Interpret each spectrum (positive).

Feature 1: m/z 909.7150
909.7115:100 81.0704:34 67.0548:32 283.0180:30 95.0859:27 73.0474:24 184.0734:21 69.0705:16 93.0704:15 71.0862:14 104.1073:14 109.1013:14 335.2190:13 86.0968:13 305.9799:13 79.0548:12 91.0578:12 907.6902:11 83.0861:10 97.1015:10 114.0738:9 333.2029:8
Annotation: Low-mass fragments fit 109.1013 C8H13+, 104.1073 C5H14NO+, 97.1015 C7H13+, 95.0859 C7H11+, 93.0704 C7H9+, 86.0968 C5H12N+, 83.0861 C6H11+, 81.0704 C6H9+, 79.0548 C6H7+, 71.0862 C5H11+, 69.0705 C5H9+, 67.0548 C5H7+. Possible markers: 104.1073 (choline). No confident formula. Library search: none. Elutes at 328 s.

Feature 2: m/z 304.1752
113.0600:100[C6H9O2+ (*CCOC(=O)C(=C)C)] 69.0341:10[C4H5O+ (*C(=O)C(=C)C)] 91.0547:9[C7H7+] 114.0634:7 58.0659:4 167.9942:2 212.2375:2
Annotation: [M+NH4]+ of C14H22O6, probably C=C(C)C(=O)OCCOCCOCCOC(=O)C(=C)C. Elutes at 328 s.
Possible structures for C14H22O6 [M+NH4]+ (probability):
- C=C(C)C(=O)OCCOCCOCCOC(=O)C(=C)C, p=0.75
- other, p=0.25

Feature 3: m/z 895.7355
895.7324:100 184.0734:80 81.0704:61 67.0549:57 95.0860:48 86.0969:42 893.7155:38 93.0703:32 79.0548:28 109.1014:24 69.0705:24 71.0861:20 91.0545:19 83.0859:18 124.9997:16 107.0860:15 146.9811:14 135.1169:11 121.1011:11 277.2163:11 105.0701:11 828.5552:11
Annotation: Low-mass fragments fit 135.1169 C10H15+, 121.1011 C9H13+, 109.1014 C8H13+, 107.0860 C8H11+, 105.0701 C8H9+, 95.0860 C7H11+, 93.0703 C7H9+, 91.0545 C7H7+, 86.0969 C5H12N+, 83.0859 C6H11+, 81.0704 C6H9+, 79.0548 C6H7+, 71.0861 C5H11+, 69.0705 C5H9+, 67.0549 C5H7+. Possible markers: 91.0545 (benzyl or tropylium). No confident formula. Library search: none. Elutes at 329 s.

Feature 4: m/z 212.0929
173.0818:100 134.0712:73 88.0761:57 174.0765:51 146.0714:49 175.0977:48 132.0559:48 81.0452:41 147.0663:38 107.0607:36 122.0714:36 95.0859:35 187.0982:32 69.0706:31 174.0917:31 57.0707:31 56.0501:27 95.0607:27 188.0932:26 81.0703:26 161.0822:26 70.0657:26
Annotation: Low-mass fragments fit 134.0712 C7H8N3+, 132.0559 C7H6N3+, 107.0607 C6H7N2+, 95.0859 C7H11+, 95.0607 C5H7N2+, 88.0761 C4H10NO+, 81.0703 C6H9+, 81.0452 C4H5N2+, 70.0657 C4H8N+, 69.0706 C5H9+, 57.0707 C4H9+, 56.0501 C3H6N+. Possible markers: 70.0657 (proline immonium). No confident formula. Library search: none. Elutes at 329 s.

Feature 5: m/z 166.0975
124.0871:100[C6H10N3+ (C2H2O lost)] 125.0823:83 83.0609:54[C4H7N2+ (C4H5NO lost)] 148.0868:33[C8H10N3+ (H2O lost)] 166.0973:30[C8H12N3O+ (precursor)] 122.0715:19[C6H8N3+ (C2H4O lost)] 107.0607:16[C6H7N2+ (C2H5NO lost)] 109.0762:12[C6H9N2+ (C2H3NO lost)] 83.0245:11[C3H3N2O+ (C5H9N lost)] 59.0611:11[C2H7N2+] 56.0502:11[C3H6N+] 123.0918:10[C7H11N2+ (HNCO lost)] 81.0453:10[C4H5N2+ (C4H7NO lost)] 97.0765:8[C5H9N2+ (C3H3NO lost)] 150.1024:8 98.0717:7[C4H8N3+ (C4H4O lost)] 138.1025:6[C7H12N3+ (CO lost)] 68.0502:6[C4H6N+ (C4H6N2O lost)] 124.0509:6[C5H6N3O+ (C3H6 lost)] 111.0917:6[C6H11N2+ (C2HNO lost)] 85.0765:6[C4H9N2+ (C4H3NO lost)] 164.1177:6
Annotation: Ion C8H12N3O+, likely [M+H]+ of C8H11N3O; structure open. Elutes at 330 s.
Possible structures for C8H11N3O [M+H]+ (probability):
- N-(2,5-dimethylpyrimidin-4-yl)acetamide, CC(=O)Nc1nc(C)ncc1C (in silico), p=0.09
- CC(=O)Nc1cnc(C)nc1C (in silico), p=0.04
- CC(=O)Nc1nc(C)cnc1C (in silico), p=0.04
- other, p=0.83

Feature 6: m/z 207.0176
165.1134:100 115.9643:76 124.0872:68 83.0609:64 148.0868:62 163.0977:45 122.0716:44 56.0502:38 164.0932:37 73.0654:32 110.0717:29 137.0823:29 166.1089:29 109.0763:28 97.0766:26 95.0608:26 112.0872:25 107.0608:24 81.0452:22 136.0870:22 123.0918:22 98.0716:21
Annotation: Reads as inorganic or metal-containing ion. This scan alone may not settle the call. Elutes at 330 s.

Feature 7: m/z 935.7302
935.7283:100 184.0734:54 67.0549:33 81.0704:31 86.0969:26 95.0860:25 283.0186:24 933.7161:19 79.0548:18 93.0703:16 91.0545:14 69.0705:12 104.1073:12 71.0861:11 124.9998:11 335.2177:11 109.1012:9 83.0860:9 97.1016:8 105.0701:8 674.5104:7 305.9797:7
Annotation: Low-mass fragments fit 109.1012 C8H13+, 105.0701 C8H9+, 104.1073 C5H14NO+, 97.1016 C7H13+, 95.0860 C7H11+, 93.0703 C7H9+, 91.0545 C7H7+, 86.0969 C5H12N+, 83.0860 C6H11+, 81.0704 C6H9+, 79.0548 C6H7+, 71.0861 C5H11+, 69.0705 C5H9+, 67.0549 C5H7+. Possible markers: 104.1073 (choline), 91.0545 (benzyl or tropylium). No confident formula. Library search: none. Elutes at 332 s.

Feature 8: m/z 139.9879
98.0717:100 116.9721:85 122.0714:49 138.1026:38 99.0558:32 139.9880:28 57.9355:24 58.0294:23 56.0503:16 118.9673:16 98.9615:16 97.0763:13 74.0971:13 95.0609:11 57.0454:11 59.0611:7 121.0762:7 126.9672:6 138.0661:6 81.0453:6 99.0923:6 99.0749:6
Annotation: Reads as inorganic or metal-containing ion. This scan alone may not settle the call. Elutes at 332 s.

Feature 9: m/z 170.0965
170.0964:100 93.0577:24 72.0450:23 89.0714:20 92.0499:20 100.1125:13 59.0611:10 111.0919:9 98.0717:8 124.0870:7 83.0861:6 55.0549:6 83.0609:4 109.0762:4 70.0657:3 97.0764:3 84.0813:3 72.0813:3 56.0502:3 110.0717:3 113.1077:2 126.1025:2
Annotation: Composition C12H12N+; not identified further. Elutes at 332 s.

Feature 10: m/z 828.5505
86.0969:100[C5H12N+] 184.0733:75 146.9817:62[C2H5NaO4P+] 645.4846:42 769.4761:24 124.9999:19 91.0546:19[C7H7+] 71.0735:17 67.0549:16[C5H7+] 646.4878:14 828.5494:14[C46H80NNaO8P+ (precursor)] 81.0704:13[C6H9+] 79.0548:12[C6H7+] 770.4792:11 95.0859:10[C7H11+] 71.0861:9[C5H11+] 105.0702:9[C8H9+] 93.0702:8[C7H9+] 117.0700:6[C9H9+] 131.0855:5[C10H11+] 60.0815:5[C3H10N+] 109.1015:5[C8H13+]
Annotation: Ion C46H80NNaO8P+, likely [M+Na]+ of C46H80NO8P; structure open. Elutes at 332 s.

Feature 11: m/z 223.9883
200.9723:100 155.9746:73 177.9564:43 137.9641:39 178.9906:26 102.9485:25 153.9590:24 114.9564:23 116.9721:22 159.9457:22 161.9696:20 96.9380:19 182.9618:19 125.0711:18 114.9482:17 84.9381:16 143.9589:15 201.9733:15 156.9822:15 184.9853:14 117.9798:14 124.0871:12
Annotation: Reads as inorganic or metal-containing ion. Elutes at 332 s.

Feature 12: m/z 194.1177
194.1173:100[C11H16NO2+ (precursor)] 135.0441:94[C8H7O2+ (C3H9N lost)] 58.0658:31[C3H8N+] 136.0869:24 151.0975:16 107.0494:16[C7H7O+ (C4H9NO lost)] 110.0716:15 111.0918:12 112.0873:12 124.0870:11 192.1250:11 95.0607:10 109.0762:10 153.1132:10 83.0609:9 134.0713:9 150.1025:9 136.0475:9 192.1744:8 70.0658:7[C4H8N+] 68.0501:7[C4H6N+] 59.0611:7
Annotation: Ion C11H16NO2+, likely [M+H]+ of C11H15NO2; structure open. Elutes at 333 s.

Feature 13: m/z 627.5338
341.3046:100[C21H41O3+] 91.0546:83[C7H7+] 67.0549:73[C5H7+] 57.0706:71[C4H9+] 81.0704:69[C6H9+] 95.0859:66[C7H11+] 627.5335:66[C41H71O4+ (precursor)] 71.0861:53[C5H11+] 79.0548:49[C6H7+] 105.0702:47[C8H9+] 119.0856:35[C9H11+] 93.0703:33[C7H9+] 69.0705:27[C5H9+] 55.0550:27[C4H7+] 85.1016:25[C6H13+] 109.1015:21[C8H13+] 342.3083:20 83.0861:18[C6H11+] 133.1012:17[C10H13+] 131.0854:16[C10H11+] 203.1794:16[C15H23+] 97.1016:13[C7H13+]
Annotation: Best ion formula, uncertain: C41H71O4+. Elutes at 333 s.

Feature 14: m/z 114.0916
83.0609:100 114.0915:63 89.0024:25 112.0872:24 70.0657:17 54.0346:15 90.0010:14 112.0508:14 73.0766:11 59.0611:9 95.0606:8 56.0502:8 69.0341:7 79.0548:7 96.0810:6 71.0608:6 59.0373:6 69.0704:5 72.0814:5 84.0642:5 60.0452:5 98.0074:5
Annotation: Ion C6H12NO+, likely [M+H]+ of C6H11NO; structure open. Much of the strong signal is not assigned to this ion. Elutes at 335 s.

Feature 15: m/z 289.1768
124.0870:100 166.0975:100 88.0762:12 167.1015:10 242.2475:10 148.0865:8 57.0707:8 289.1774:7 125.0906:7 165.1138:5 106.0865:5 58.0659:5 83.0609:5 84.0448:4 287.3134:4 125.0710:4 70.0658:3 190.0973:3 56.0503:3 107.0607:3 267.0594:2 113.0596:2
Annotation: Low-mass fragments fit 166.0975 C8H12N3O+, 124.0870 C6H10N3+, 106.0865 C4H12NO2+, 88.0762 C4H10NO+, 58.0659 C3H8N+, 57.0707 C4H9+. Ranked ion formulas (unconfirmed): C14H21N6O+ (score 0.13, explains 71%). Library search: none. Elutes at 335 s.

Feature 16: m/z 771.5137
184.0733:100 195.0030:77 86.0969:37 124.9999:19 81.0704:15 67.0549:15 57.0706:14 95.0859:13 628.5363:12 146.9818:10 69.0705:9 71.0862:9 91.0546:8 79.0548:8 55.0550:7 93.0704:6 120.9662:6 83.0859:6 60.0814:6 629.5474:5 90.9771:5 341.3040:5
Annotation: Low-mass fragments fit 95.0859 C7H11+, 93.0704 C7H9+, 91.0546 C7H7+, 86.0969 C5H12N+, 83.0859 C6H11+, 81.0704 C6H9+, 79.0548 C6H7+, 71.0862 C5H11+, 69.0705 C5H9+, 67.0549 C5H7+, 60.0814 C3H10N+, 57.0706 C4H9+, 55.0550 C4H7+. No confident formula. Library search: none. Elutes at 335 s.

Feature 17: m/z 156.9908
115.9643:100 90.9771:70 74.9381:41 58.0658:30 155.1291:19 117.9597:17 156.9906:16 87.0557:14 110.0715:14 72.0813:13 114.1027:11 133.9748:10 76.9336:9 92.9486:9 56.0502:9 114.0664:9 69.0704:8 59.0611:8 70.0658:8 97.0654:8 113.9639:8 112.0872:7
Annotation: Reads as inorganic or metal-containing ion. This scan alone may not settle the call. Elutes at 336 s.

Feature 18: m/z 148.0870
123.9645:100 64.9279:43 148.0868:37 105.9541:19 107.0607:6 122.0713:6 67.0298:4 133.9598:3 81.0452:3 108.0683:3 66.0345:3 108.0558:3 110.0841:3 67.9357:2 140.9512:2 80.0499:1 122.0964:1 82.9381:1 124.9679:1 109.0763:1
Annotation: Best ion formula, uncertain: C8H10N3+. Much of the strong signal is not assigned to this ion. Elutes at 336 s.

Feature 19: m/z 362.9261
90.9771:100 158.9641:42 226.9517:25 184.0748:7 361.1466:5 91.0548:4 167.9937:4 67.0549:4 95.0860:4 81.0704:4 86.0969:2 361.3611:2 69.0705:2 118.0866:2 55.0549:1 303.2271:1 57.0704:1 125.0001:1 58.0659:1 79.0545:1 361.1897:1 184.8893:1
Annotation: Reads as inorganic or metal-containing ion. Elutes at 336 s.

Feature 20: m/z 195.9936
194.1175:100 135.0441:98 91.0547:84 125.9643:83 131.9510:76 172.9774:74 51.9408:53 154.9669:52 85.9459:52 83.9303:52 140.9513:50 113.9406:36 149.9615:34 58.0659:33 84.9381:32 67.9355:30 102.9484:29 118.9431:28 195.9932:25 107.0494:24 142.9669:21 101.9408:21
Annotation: Reads as inorganic or metal-containing ion. Elutes at 337 s.

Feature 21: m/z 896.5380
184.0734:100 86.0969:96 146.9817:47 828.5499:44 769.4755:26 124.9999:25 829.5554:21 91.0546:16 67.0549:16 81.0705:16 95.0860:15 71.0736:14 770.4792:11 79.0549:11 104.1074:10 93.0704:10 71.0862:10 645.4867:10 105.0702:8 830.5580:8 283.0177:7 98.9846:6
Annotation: Low-mass fragments fit 105.0702 C8H9+, 104.1074 C5H14NO+, 95.0860 C7H11+, 93.0704 C7H9+, 91.0546 C7H7+, 86.0969 C5H12N+, 81.0705 C6H9+, 79.0549 C6H7+, 71.0862 C5H11+, 67.0549 C5H7+. Possible markers: 91.0546 (benzyl or tropylium). No confident formula. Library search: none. Elutes at 337 s.

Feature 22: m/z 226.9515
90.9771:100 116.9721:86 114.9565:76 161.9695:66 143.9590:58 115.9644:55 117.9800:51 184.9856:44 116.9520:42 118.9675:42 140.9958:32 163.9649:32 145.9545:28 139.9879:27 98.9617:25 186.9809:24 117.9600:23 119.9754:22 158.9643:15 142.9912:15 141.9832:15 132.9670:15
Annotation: Reads as inorganic or metal-containing ion. Elutes at 338 s.

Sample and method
Sample origin: Mus musculus
Acquired on: Q Exactive
Extract: aqueous only, no organic extraction
Latitude and longitude as deposited: 35.19 N, 97.44 W
Method: C8 column, positive mode, Q Exactive
Material: heart slices
Dataset: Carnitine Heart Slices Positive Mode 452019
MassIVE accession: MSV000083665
